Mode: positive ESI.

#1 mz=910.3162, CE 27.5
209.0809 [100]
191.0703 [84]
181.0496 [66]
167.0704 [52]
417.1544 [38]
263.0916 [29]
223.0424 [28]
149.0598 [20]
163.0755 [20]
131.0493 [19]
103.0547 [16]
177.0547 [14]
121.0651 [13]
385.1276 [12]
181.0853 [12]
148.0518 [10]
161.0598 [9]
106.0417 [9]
By mass alone: 121.0651 C8H9O+, 103.0547 C8H7+.

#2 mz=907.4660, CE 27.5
907.4656 [100] "precursor"
629.2415 [8] "C27H42NaO15+"
85.0290 [8] "C4H5O2+"
467.1891 [7] "C21H32NaO10+"
97.0291 [6] "C5H5O2+"
405.1370 [5] "C15H26NaO11+"
519.2910 [5]
67.0549 [4] "C5H7+"
91.0395 [4] "C3H7O3+"
81.0706 [4] "C6H9+"
73.0292 [4] "C3H5O2+"
243.0836 [4] "C9H16NaO6+"
681.3439 [4]
69.0345 [4] "C4H5O+"
79.0550 [3] "C6H7+"
347.0960 [3] "C12H20NaO10+"
91.0550 [2] "C7H7+"
93.0705 [2] "C7H9+"
Ion C45H72NaO17+, likely [M+Na]+ of C45H72O17; structure open. (p = 0.85).

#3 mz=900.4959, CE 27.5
211.1328 [100] "C12H19O3+"
81.0342 [87] "C5H5O+"
493.2797 [70] "C27H41O8+"
285.1696 [65] "C15H25O5+"
193.1224 [58] "C12H17O2+"
91.0548 [45] "C7H7+"
79.0549 [44] "C6H7+"
283.1540 [42] "C15H23O5+"
93.0704 [38] "C7H9+"
95.0497 [38] "C6H7O+"
81.0705 [36] "C6H9+"
83.0862 [32] "C6H11+"
105.0703 [31] "C8H9+"
67.0550 [30] "C5H7+"
119.0858 [29] "C9H11+"
495.2961 [28] "C27H43O8+"
83.0498 [27] "C5H7O+"
85.0290 [26] "C4H5O2+"
Tentative composition C45H74NO17+. (p = 0.53).

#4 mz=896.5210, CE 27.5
299.1489 [100] "C15H23O6+"
313.2737 [73] "C19H37O3+"
537.3786 [56] "C31H53O7+"
133.1013 [18] "C10H13+"
71.0863 [10] "C5H11+"
161.0962 [9] "C11H13O+"
81.0706 [9] "C6H9+"
95.0861 [8] "C7H11+"
83.0863 [8] "C6H11+"
85.0290 [7] "C4H5O2+"
91.0547 [7] "C7H7+"
67.0550 [6] "C5H7+"
85.1019 [6] "C6H13+"
99.0082 [6] "C4H3O3+"
109.1016 [6] "C8H13+"
151.1118 [5] "C10H15O+"
91.0396 [5] "C3H7O3+"
225.1122 [5] "C12H17O4+"
Ion C43H78NO18+, likely [M+NH4]+ of C43H74O18; structure open. (p = 0.90).

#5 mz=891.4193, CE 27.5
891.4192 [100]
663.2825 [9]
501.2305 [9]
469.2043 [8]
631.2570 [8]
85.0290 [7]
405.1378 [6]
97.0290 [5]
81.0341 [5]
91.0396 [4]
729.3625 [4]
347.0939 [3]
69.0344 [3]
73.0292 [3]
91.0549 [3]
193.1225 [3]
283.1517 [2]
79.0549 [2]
By mass alone: 97.0290 C5H5O2+, 91.0549 C7H7+, 91.0396 C3H7O3+, 85.0290 C4H5O2+, 81.0341 C5H5O+, 79.0549 C6H7+, 73.0292 C3H5O2+. Often a marker: 91.0549 (benzyl or tropylium); isomers are possible.

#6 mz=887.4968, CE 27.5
887.4974 [100] "precursor"
469.2047 [8] "C21H34NaO10+"
631.2582 [7] "C27H44NaO15+"
85.0291 [5] "C4H5O2+"
659.3621 [5] "C31H56NaO13+"
97.0290 [5] "C5H5O2+"
405.1363 [5] "C15H26NaO11+"
497.3104 [4]
91.0396 [4] "C3H7O3+"
69.0344 [3] "C4H5O+"
73.0292 [3] "C3H5O2+"
81.0342 [3] "C5H5O+"
81.0705 [2] "C6H9+"
725.4447 [2] "C37H66NaO12+"
347.0949 [2] "C12H20NaO10+"
101.0237 [2] "C4H5O3+"
71.0862 [2] "C5H11+"
67.0552 [2] "C5H7+"
Ion C43H76NaO17+, likely [M+Na]+ of C43H76O17; structure open. (p = 0.76).

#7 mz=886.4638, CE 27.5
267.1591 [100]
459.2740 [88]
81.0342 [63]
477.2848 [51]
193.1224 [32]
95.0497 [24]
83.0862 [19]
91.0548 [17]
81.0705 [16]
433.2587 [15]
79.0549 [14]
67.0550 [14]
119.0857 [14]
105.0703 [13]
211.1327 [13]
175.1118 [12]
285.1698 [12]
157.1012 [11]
By mass alone: 157.1012 C12H13+, 119.0857 C9H11+, 105.0703 C8H9+, 95.0497 C6H7O+, 91.0548 C7H7+, 83.0862 C6H11+, 81.0705 C6H9+, 81.0342 C5H5O+, 79.0549 C6H7+, 67.0550 C5H7+. Often a marker: 91.0548 (benzyl or tropylium); isomers are possible.

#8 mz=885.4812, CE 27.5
885.4812 [100] "precursor"
467.1893 [10] "C21H32NaO10+"
629.2423 [9] "C27H42NaO15+"
85.0290 [7] "C4H5O2+"
405.1364 [6] "C15H26NaO11+"
97.0289 [6] "C5H5O2+"
659.3606 [5] "C31H56NaO13+"
91.0396 [5] "C3H7O3+"
73.0293 [5] "C3H5O2+"
497.3080 [5] "C25H46NaO8+"
347.0935 [3] "C21H15O5+"
81.0342 [3] "C5H5O+"
723.4286 [3] "C37H64NaO12+"
81.0707 [2] "C6H9+"
69.0344 [2] "C4H5O+"
67.0551 [2] "C5H7+"
101.0238 [2] "C4H5O3+"
127.0393 [2] "C6H7O3+"
Ion C43H74NaO17+, likely [M+Na]+ of C43H74O17; structure open. (p = 0.81).

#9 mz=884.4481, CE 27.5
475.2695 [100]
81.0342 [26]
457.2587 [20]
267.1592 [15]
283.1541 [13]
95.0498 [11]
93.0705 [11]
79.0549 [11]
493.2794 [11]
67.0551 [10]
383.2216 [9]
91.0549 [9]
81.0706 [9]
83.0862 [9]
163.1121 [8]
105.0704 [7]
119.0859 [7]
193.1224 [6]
By mass alone: 163.1121 C11H15O+, 119.0859 C9H11+, 105.0704 C8H9+, 95.0498 C6H7O+, 93.0705 C7H9+, 91.0549 C7H7+, 83.0862 C6H11+, 81.0706 C6H9+, 81.0342 C5H5O+, 79.0549 C6H7+.

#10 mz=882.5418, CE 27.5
523.3995 [100] "C31H55O6+"
313.2737 [66] "C19H37O3+"
285.1697 [34] "C15H25O5+"
81.0342 [23] "C5H5O+"
211.1329 [23] "C12H19O3+"
193.1225 [20] "C12H17O2+"
505.3891 [17] "C31H53O5+"
71.0863 [16] "C5H11+"
83.0862 [16] "C6H11+"
85.0291 [16] "C4H5O2+"
81.0706 [16] "C6H9+"
95.0861 [14] "C7H11+"
91.0548 [12] "C7H7+"
267.1593 [12] "C15H23O4+"
67.0550 [12] "C5H7+"
95.0497 [11] "C6H7O+"
85.1018 [9] "C6H13+"
105.0703 [8] "C8H9+"
Ion C43H80NO17+, likely [M+NH4]+ of C43H76O17; structure open. (p = 0.81).

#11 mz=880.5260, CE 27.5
283.1539 [100] "C15H23O5+"
313.2736 [64] "C19H37O3+"
521.3844 [46] "C31H53O6+"
85.0291 [13] "C4H5O2+"
163.1117 [13] "C11H15O+"
95.0858 [13] "C7H11+"
71.0864 [12] "C5H11+"
93.0705 [11] "C7H9+"
145.1010 [11] "C11H13+"
81.0705 [10] "C6H9+"
79.0550 [9] "C6H7+"
85.1019 [9] "C6H13+"
67.0550 [8] "C5H7+"
91.0546 [7] "C7H7+"
83.0862 [7] "C6H11+"
61.0292 [6] "C2H5O2+"
97.0289 [6] "C5H5O2+"
91.0395 [6] "C3H7O3+"
Ion C43H78NO17+, likely [M+NH4]+ of C43H74O17; structure open. (p = 0.77).

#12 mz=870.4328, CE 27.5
211.1328 [100] "C12H19O3+"
81.0341 [88] "C5H5O+"
511.2902 [80] "C27H43O9+"
193.1223 [75] "C12H17O2+"
285.1695 [69] "C15H25O5+"
301.1643 [63] "C15H25O6+"
91.0547 [44] "C7H7+"
79.0549 [43] "C6H7+"
67.0550 [42] "C5H7+"
95.0496 [41] "C6H7O+"
85.0290 [41] "C4H5O2+"
81.0705 [39] "C6H9+"
267.1590 [36] "C15H23O4+"
83.0861 [33] "C6H11+"
439.2689 [31] "C24H39O7+"
493.2794 [31] "C27H41O8+"
93.0704 [29] "C7H9+"
129.0548 [28] "C6H9O3+"
Tentative composition C39H68NO20+.

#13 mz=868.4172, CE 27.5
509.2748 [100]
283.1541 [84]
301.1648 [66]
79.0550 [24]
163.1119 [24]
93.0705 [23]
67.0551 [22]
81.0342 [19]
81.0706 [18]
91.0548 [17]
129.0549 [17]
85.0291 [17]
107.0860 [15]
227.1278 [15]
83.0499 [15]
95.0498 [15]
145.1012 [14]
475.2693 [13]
By mass alone: 163.1119 C11H15O+, 145.1012 C11H13+, 129.0549 C6H9O3+, 107.0860 C8H11+, 95.0498 C6H7O+, 93.0705 C7H9+, 91.0548 C7H7+, 85.0291 C4H5O2+, 83.0499 C5H7O+, 81.0706 C6H9+, 81.0342 C5H5O+, 79.0550 C6H7+. Often a marker: 91.0548 (benzyl or tropylium); isomers are possible.

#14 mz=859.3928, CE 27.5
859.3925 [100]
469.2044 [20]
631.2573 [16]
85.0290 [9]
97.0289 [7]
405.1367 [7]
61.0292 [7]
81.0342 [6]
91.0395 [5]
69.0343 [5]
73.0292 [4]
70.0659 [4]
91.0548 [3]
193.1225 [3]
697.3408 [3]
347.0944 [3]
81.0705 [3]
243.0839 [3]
Neutral losses: C6H10O5 to 697.3408. By mass alone: 97.0289 C5H5O2+, 91.0548 C7H7+, 91.0395 C3H7O3+, 85.0290 C4H5O2+, 81.0705 C6H9+, 81.0342 C5H5O+, 73.0292 C3H5O2+, 70.0659 C4H8N+, 69.0343 C4H5O+. Often a marker: 91.0548 (benzyl or tropylium), 70.0659 (proline immonium); isomers are possible.

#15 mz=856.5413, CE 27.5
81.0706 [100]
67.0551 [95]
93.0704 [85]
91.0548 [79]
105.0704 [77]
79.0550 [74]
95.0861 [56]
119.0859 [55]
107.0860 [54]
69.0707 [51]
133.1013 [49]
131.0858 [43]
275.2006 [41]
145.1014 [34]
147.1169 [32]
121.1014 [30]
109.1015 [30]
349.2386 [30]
By mass alone: 147.1169 C11H15+, 145.1014 C11H13+, 133.1013 C10H13+, 131.0858 C10H11+, 121.1014 C9H13+, 119.0859 C9H11+, 109.1015 C8H13+, 107.0860 C8H11+, 105.0704 C8H9+, 95.0861 C7H11+, 93.0704 C7H9+, 91.0548 C7H7+, 81.0706 C6H9+, 79.0550 C6H7+, 69.0707 C5H9+. Often a marker: 91.0548 (benzyl or tropylium); isomers are possible.

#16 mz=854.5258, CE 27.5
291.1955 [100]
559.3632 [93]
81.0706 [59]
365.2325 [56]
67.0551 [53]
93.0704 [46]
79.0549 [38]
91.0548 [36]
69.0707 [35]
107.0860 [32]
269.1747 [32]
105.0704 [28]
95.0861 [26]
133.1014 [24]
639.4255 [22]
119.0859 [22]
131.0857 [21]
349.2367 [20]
By mass alone: 133.1014 C10H13+, 131.0857 C10H11+, 119.0859 C9H11+, 107.0860 C8H11+, 105.0704 C8H9+, 95.0861 C7H11+, 93.0704 C7H9+, 91.0548 C7H7+, 81.0706 C6H9+, 79.0549 C6H7+, 69.0707 C5H9+. Often a marker: 91.0548 (benzyl or tropylium); isomers are possible.

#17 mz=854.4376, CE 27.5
495.2949 [100] "C27H43O8+"
81.0341 [94] "C5H5O+"
285.1693 [89] "C15H25O5+"
211.1327 [87] "C12H19O3+"
193.1223 [60] "C12H17O2+"
267.1589 [47] "C15H23O4+"
85.0290 [47] "C4H5O2+"
91.0547 [43] "C7H7+"
477.2844 [39] "C27H41O7+"
95.0496 [39] "C6H7O+"
459.2738 [37] "C27H39O6+"
81.0705 [34] "C6H9+"
83.0861 [32] "C6H11+"
105.0702 [30] "C8H9+"
67.0550 [29] "C5H7+"
79.0549 [29] "C6H7+"
119.0857 [26] "C9H11+"
93.0703 [23] "C7H9+"
Tentative composition C39H68NO19+. (p = 0.63).

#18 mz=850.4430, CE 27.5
473.2904 [100] "C28H41O6+"
491.3012 [91] "C28H43O7+"
281.1750 [82] "C16H25O4+"
79.0550 [40] "C6H7+"
93.0705 [39] "C7H9+"
91.0549 [33] "C7H7+"
81.0342 [31] "C5H5O+"
267.1591 [29] "C15H23O4+"
81.0706 [28] "C6H9+"
105.0704 [27] "C8H9+"
147.1170 [27] "C11H15+"
67.0551 [25] "C5H7+"
95.0497 [22] "C6H7O+"
285.1697 [21] "C15H25O5+"
193.1225 [20] "C12H17O2+"
211.1329 [19] "C12H19O3+"
207.1382 [18] "C13H19O2+"
119.0859 [18] "C9H11+"
Ion C40H68NO18+, likely [M+NH4]+ of C40H64O18; structure open. (p = 0.85).

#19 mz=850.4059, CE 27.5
283.1539 [100] "C15H23O5+"
491.2640 [61] "C27H39O8+"
163.1118 [18] "C11H15O+"
93.0704 [14] "C7H9+"
145.1012 [11] "C11H13+"
79.0549 [10] "C6H7+"
81.0705 [10] "C6H9+"
85.0290 [9] "C4H5O2+"
135.1168 [9] "C10H15+"
107.0859 [8] "C8H11+"
81.0341 [7] "C5H5O+"
83.0498 [7] "C5H7O+"
83.0862 [7] "C6H11+"
67.0551 [7] "C5H7+"
91.0548 [6] "C7H7+"
61.0292 [6] "C2H5O2+"
119.0858 [6] "C9H11+"
83.0134 [5] "C4H3O2+"
Ion C39H64NO19+, likely [M+NH4]+ of C39H60O19; structure open. (p = 0.81).

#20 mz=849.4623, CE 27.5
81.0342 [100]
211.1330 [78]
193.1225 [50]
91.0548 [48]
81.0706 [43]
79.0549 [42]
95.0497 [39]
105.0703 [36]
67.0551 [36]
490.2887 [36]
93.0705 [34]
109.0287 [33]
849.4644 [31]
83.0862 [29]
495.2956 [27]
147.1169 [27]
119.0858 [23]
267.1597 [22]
By mass alone: 147.1169 C11H15+, 119.0858 C9H11+, 109.0287 C6H5O2+, 105.0703 C8H9+, 95.0497 C6H7O+, 93.0705 C7H9+, 91.0548 C7H7+, 83.0862 C6H11+, 81.0706 C6H9+, 81.0342 C5H5O+, 79.0549 C6H7+. Often a marker: 91.0548 (benzyl or tropylium); isomers are possible.

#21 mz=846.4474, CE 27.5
487.3058 [100] "C29H43O6+"
281.1748 [35] "C16H25O4+"
79.0549 [31] "C6H7+"
93.0705 [28] "C7H9+"
91.0548 [22] "C7H7+"
67.0551 [19] "C5H7+"
147.1170 [18] "C11H15+"
81.0706 [17] "C6H9+"
105.0704 [16] "C8H9+"
171.1169 [14] "C13H15+"
207.1383 [12] "C13H19O2+"
119.0858 [11] "C9H11+"
95.0861 [10] "C7H11+"
95.0497 [9] "C6H7O+"
107.0859 [7] "C8H11+"
129.0700 [7] "C10H9+"
161.1325 [7] "C12H17+"
145.1015 [6] "C11H13+"
Ion C41H68NO17+, likely [M+NH4]+ of C41H64O17; structure open. (p = 0.81).

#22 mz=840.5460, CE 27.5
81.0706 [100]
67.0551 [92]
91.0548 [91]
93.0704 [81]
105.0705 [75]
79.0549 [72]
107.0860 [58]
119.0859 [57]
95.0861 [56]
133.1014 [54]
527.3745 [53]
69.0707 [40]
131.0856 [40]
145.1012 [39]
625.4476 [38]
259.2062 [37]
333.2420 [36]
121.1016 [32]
By mass alone: 145.1012 C11H13+, 133.1014 C10H13+, 131.0856 C10H11+, 121.1016 C9H13+, 119.0859 C9H11+, 107.0860 C8H11+, 105.0705 C8H9+, 95.0861 C7H11+, 93.0704 C7H9+, 91.0548 C7H7+, 81.0706 C6H9+, 79.0549 C6H7+, 69.0707 C5H9+. Often a marker: 91.0548 (benzyl or tropylium); isomers are possible.

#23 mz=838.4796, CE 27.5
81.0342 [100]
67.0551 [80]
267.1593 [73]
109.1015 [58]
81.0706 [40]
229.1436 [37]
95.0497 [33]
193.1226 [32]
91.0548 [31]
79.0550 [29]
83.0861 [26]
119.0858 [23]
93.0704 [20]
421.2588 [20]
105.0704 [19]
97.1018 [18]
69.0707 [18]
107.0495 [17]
By mass alone: 119.0858 C9H11+, 109.1015 C8H13+, 107.0495 C7H7O+, 105.0704 C8H9+, 97.1018 C7H13+, 95.0497 C6H7O+, 93.0704 C7H9+, 91.0548 C7H7+, 83.0861 C6H11+, 81.0706 C6H9+, 81.0342 C5H5O+, 79.0550 C6H7+, 69.0707 C5H9+. Often a marker: 91.0548 (benzyl or tropylium); isomers are possible.

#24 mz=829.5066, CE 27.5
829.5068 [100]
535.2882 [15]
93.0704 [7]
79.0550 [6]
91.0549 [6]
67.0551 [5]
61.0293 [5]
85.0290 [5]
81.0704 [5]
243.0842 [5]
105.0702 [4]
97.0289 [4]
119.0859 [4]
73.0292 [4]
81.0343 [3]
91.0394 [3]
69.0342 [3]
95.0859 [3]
By mass alone: 119.0859 C9H11+, 105.0702 C8H9+, 97.0289 C5H5O2+, 95.0859 C7H11+, 93.0704 C7H9+, 91.0549 C7H7+, 91.0394 C3H7O3+, 85.0290 C4H5O2+, 81.0704 C6H9+, 81.0343 C5H5O+, 79.0550 C6H7+, 73.0292 C3H5O2+, 69.0342 C4H5O+. Often a marker: 91.0549 (benzyl or tropylium); isomers are possible.

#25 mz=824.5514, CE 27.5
609.4514 [100]
67.0550 [47] "C5H7+"
105.0703 [41] "C8H9+"
91.0548 [40] "C7H7+"
93.0704 [40] "C7H9+"
81.0705 [38] "C6H9+"
95.0860 [38] "C7H11+"
79.0549 [34] "C6H7+"
119.0858 [26] "C9H11+"
145.1011 [25] "C11H13+"
131.0856 [22] "C10H11+"
133.1015 [22] "C10H13+"
107.0859 [22] "C8H11+"
121.1014 [17] "C9H13+"
117.0699 [17] "C9H9+"
69.0707 [17] "C5H9+"
159.1172 [16] "C12H15+"
143.0853 [15] "C11H11+"
Tentative composition C45H78NO12+. (p = 0.51).

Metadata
Source given for the study: Causonis japonica
Mass spectrometer: Q Exactive
Study: Reference metabolome of Causonis japonica, several tissues, redundant spectra removed
